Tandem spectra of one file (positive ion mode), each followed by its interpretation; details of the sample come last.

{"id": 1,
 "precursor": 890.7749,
 "peaks": [[261.2257,281],[577.5084,459,"C36H67NO4+•"],[578.5255,220],[591.4999,414,"C37H67O5+"],[592.5046,277,"C37H68O5+•"],[603.5417,422],[617.4921,246],[617.5243,1000],[619.5262,205],[873.7458,230]]}
Annotation: Best ion formula, uncertain: C55H104NO7+. This scan alone may not settle the call. RT = 469 s CE 20.

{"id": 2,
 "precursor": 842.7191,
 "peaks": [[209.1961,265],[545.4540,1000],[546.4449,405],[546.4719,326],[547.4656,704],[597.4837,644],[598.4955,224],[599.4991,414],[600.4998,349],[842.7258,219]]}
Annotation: Ion formula C53H96NO6+; adduct and structure open. RT = 470 s CE 20.

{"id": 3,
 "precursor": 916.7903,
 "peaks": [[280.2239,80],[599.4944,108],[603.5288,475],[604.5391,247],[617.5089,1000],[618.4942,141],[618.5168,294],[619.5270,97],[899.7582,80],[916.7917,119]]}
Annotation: Ion formula C57H106NO7+; adduct and structure open. This scan alone may not settle the call. RT = 470 s CE 20.

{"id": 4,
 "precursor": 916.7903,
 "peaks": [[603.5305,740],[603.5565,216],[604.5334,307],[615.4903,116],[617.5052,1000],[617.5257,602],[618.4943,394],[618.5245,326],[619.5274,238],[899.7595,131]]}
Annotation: Ion formula C57H106NO7+; adduct and structure open. This scan alone may not settle the call. RT = 470 s CE 20.

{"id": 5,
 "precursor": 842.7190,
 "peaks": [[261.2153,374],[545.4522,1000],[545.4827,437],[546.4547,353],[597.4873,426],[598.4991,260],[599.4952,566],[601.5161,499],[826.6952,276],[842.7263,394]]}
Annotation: Ion formula C53H96NO6+; adduct and structure open. This scan alone may not settle the call. RT = 470 s CE 20.

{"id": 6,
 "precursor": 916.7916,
 "peaks": [[279.2369,123],[601.5361,152],[603.5169,226,"C35H71O7+"],[603.5453,405],[604.5415,189,"C39H72O4+•"],[615.4866,129,"C38H65NO5+•"],[617.5111,1000,"C39H69O5+"],[618.5167,327],[619.5188,204,"C38H69NO5+•"],[881.7540,134]]}
Annotation: Best ion formula, uncertain: C57H106NO7+. RT = 471 s CE 20.

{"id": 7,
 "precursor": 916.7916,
 "peaks": [[109.1052,102],[279.2289,92],[603.5359,562,"C39H71O4+"],[604.5379,279],[615.4979,196,"C39H67O5+"],[616.4977,96],[617.5173,1000,"C39H69O5+"],[618.5048,200],[618.5348,108],[619.5283,258,"C39H71O5+"]]}
Annotation: Best ion formula, uncertain: C57H106NO7+. RT = 471 s CE 20.

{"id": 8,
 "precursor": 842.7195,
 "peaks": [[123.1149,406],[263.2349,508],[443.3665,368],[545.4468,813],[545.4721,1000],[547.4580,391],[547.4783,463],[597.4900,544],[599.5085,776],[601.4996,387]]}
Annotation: Ion formula C53H96NO6+; adduct and structure open. This scan alone may not settle the call. RT = 471 s CE 20.

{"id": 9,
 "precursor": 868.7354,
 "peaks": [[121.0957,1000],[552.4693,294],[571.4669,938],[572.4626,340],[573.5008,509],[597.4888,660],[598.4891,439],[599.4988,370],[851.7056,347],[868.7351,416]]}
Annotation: Best ion formula, uncertain: C55H98NO6+. This scan alone may not settle the call. RT = 471 s CE 20.

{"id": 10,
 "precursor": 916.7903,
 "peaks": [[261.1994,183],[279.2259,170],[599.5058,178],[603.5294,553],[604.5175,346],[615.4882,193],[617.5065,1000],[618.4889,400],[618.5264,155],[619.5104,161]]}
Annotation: Ion formula C57H106NO7+; adduct and structure open. This scan alone may not settle the call. RT = 472 s CE 20.

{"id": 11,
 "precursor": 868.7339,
 "peaks": [[261.2217,284,"C18H29O+"],[263.2355,488,"C18H31O+"],[571.4703,1000,"C37H63O4+"],[572.4625,315],[573.4237,252],[573.4705,425],[573.4972,398],[574.4940,229,"C37H66O4+•"],[597.4895,331,"C39H65O4+"],[599.4473,337]]}
Annotation: Ion formula C55H98NO6+; adduct and structure open. This scan alone may not settle the call. RT = 472 s CE 20.

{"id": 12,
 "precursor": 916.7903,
 "peaks": [[109.1027,160],[603.5334,1000,"C39H71O4+"],[604.5276,372],[615.4851,368,"C38H65NO5+•"],[615.5200,284,"C36H71O7+"],[617.5121,880,"C39H69O5+"],[618.5119,231,"C38H68NO5+"],[618.5414,154],[619.5249,908],[882.7859,512]]}
Annotation: Ion formula C57H106NO7+; adduct and structure open. Class: Glycerolipids. This scan alone may not settle the call. RT = 472 s CE 20.

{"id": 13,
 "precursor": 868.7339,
 "peaks": [[135.1241,261],[571.4730,1000,"C37H63O4+"],[572.4801,597,"C37H64O4+•"],[573.4774,569,"C36H63NO4+•"],[573.5071,172,"C34H69O6+"],[597.4839,331],[598.4951,191,"C39H66O4+•"],[599.4905,235,"C38H65NO4+•"],[852.7004,213],[868.7452,672,"C55H98NO6+ (precursor)"]]}
Annotation: Best ion formula, uncertain: C55H98NO6+. RT = 472 s CE 20.

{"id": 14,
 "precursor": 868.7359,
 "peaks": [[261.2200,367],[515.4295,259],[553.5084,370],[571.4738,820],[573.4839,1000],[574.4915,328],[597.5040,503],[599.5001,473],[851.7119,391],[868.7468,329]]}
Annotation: Ion formula C55H98NO6+; adduct and structure open. This scan alone may not settle the call. RT = 473 s CE 20.

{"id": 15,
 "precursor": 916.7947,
 "peaks": [[105.0694,273,"C8H9+"],[601.5142,385],[603.5234,883,"C38H69NO4+•"],[604.5450,289,"C39H72O4+•"],[615.4895,356],[615.5122,277],[617.5046,666,"C38H67NO5+•"],[618.5259,253],[619.5273,1000,"C39H71O5+"],[619.5560,309,"C39H73NO4+•"]]}
Annotation: Best ion formula, uncertain: C57H106NO7+. RT = 473 s CE 20.

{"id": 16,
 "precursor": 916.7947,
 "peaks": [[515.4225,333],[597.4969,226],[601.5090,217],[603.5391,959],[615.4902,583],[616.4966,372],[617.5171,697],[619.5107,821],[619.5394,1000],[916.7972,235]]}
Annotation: Ion formula C57H106NO7+; adduct and structure open. This scan alone may not settle the call. RT = 473 s CE 20.

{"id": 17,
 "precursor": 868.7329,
 "peaks": [[133.0998,192],[551.4684,217,"C34H63O5+"],[571.4683,257],[573.4850,1000,"C37H65O4+"],[574.4883,322],[575.5040,220,"C37H67O4+"],[576.5059,195],[595.4652,264],[597.4908,182,"C39H65O4+"],[868.7451,454,"C55H98NO6+ (precursor)"]]}
Annotation: Best ion formula, uncertain: C55H98NO6+. RT = 474 s CE 20.

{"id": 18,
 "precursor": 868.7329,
 "peaks": [[149.1223,215],[261.2245,178],[356.2812,222,"C20H38NO4+"],[571.4655,346],[573.4866,1000,"C37H65O4+"],[574.4971,367,"C37H66O4+•"],[595.4626,207,"C38H61NO4+•"],[596.4692,167,"C38H62NO4+"],[597.4825,168],[868.7403,316,"C55H98NO6+ (precursor)"]]}
Annotation: Ion formula C55H98NO6+; adduct and structure open. Class: Glycerolipids. This scan alone may not settle the call. RT = 475 s CE 20.

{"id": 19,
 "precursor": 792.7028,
 "peaks": [[495.4393,486,"C31H59O4+"],[496.4445,115],[519.4310,589,"C32H57NO4+•"],[519.4600,123,"C30H63O6+"],[520.4515,167,"C33H60O4+•"],[524.4692,114,"C32H62NO4+"],[547.4738,1000,"C35H63O4+"],[548.4764,335],[575.4984,284],[792.7089,147,"C49H94NO6+ (precursor)"]]}
Annotation: Ion formula C49H94NO6+; adduct and structure open. Class: Glycerolipids. This scan alone may not settle the call. RT = 476 s CE 20.

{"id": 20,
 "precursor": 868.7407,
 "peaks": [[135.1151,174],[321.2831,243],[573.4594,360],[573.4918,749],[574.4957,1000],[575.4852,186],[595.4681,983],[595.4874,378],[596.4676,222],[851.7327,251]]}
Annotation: Ion formula C55H98NO6+; adduct and structure open. This scan alone may not settle the call. RT = 478 s CE 20.

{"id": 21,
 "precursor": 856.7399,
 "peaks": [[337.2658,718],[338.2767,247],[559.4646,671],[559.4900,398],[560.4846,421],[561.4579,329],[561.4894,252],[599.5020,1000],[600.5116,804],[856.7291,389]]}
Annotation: Best ion formula, uncertain: C54H98NO6+. This scan alone may not settle the call. RT = 483 s CE 20.

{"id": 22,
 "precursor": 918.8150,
 "peaks": [[493.3963,232],[601.4995,161],[601.5295,344],[603.5318,1000,"C39H71O4+"],[604.5280,174,"C38H70NO4+"],[604.5520,323,"C35H74NO6+"],[617.5123,165,"C39H69O5+"],[619.5327,750,"C39H71O5+"],[620.5356,465,"C39H72O5+•"],[902.7789,171,"C56H104NO7+ (loss of CH4)"]]}
Annotation: Best ion formula, uncertain: C57H108NO7+. Class: Glycerolipids. RT = 484 s CE 20.

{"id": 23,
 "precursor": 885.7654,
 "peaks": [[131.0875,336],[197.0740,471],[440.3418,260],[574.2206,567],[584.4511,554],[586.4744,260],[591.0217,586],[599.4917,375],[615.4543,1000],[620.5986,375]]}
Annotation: Ion formula C55H101N2O6+; adduct and structure open. This ion alone may not settle the call. RT = 485 s CE 20.

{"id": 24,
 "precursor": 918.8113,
 "peaks": [[601.5222,261,"C39H69O4+"],[603.5252,1000,"C38H69NO4+•"],[604.5286,148],[604.5585,88],[605.5651,96],[606.5281,183,"C34H72NO7+"],[617.5230,193],[619.5370,422],[620.5338,187],[884.7736,213,"C56H102NO6+ (loss of CH6O)"]]}
Annotation: Best ion formula, uncertain: C57H108NO7+. RT = 485 s CE 20.

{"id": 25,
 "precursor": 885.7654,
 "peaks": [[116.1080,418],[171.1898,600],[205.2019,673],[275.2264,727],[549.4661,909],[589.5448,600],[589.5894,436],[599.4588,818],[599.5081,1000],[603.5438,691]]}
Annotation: Ion formula C55H101N2O6+; adduct and structure open. This ion alone may not settle the call. RT = 485 s CE 20.

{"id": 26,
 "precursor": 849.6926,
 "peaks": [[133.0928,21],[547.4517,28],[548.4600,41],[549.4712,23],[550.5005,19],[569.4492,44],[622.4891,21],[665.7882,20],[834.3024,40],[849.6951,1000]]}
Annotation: Ion formula C53H94NaO6+; adduct and structure open. This ion alone may not settle the call. RT = 486 s CE 20.

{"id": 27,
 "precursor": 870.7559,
 "peaks": [[573.4883,1000,"C37H65O4+"],[574.4818,233,"C36H64NO4+"],[574.5053,200,"C33H68NO6+"],[575.5009,89,"C37H67O4+"],[599.4894,124,"C38H65NO4+•"],[599.5135,382],[600.4811,97],[600.5084,193,"C39H68O4+•"],[853.7533,80],[870.7502,234,"C55H100NO6+ (precursor)"]]}
Annotation: Ion formula C55H100NO6+; adduct and structure open. This scan alone may not settle the call. RT = 486 s CE 20.

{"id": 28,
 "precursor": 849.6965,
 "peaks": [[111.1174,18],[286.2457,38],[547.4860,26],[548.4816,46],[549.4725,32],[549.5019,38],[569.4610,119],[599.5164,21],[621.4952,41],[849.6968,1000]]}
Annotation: Ion formula C53H94NaO6+; adduct and structure open. This ion alone may not settle the call. RT = 486 s CE 20.

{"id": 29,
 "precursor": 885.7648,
 "peaks": [[107.0905,1000],[136.0891,429,"C9H12O+•"],[338.3160,411],[385.6976,375],[453.3534,947,"C34H45+"],[539.4911,429],[587.4796,589,"C36H63N2O4+"],[602.5471,411],[685.5798,411,"C44H77O5+"],[867.7407,964]]}
Annotation: Ion formula C55H101N2O6+; adduct and structure open. This ion alone may not settle the call. RT = 487 s CE 20.

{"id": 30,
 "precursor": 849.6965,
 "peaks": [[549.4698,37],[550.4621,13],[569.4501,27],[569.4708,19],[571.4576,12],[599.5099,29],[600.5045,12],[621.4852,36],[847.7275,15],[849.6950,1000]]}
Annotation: Ion formula C53H94NaO6+; adduct and structure open. This ion alone may not settle the call. RT = 487 s CE 20.

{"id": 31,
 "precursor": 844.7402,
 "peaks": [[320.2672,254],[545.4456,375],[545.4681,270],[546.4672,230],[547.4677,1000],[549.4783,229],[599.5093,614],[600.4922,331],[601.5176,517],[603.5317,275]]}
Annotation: Ion formula C53H98NO6+; adduct and structure open. This scan alone may not settle the call. RT = 490 s CE 20.

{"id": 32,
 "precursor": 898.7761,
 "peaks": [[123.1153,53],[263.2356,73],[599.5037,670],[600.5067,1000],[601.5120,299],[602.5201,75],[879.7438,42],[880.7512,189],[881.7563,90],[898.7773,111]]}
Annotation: Ion formula C57H102NO6+; adduct and structure open. The selected precursor is its M+2 isotope peak. RT = 491 s CE 20.

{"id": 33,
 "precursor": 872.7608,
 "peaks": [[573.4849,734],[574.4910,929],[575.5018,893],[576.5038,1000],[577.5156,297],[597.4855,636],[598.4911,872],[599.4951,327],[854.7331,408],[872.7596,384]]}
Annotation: Ion formula C55H100NO6+; adduct and structure open. The selected precursor is its M+2 isotope peak. RT = 491 s CE 20.

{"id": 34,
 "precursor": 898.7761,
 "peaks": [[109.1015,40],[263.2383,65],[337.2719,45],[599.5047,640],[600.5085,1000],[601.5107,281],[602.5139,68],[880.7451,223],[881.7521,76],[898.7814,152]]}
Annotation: Best ion formula, uncertain: C57H102NO6+. RT = 492 s CE 20.

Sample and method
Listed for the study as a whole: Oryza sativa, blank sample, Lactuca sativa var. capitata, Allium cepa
MS platform: Waters Xevo G2 Q-Tof
Sample metadata: tissue: caryopsis; organism: Oryza sativa; cultivar: Koshihikari
Title: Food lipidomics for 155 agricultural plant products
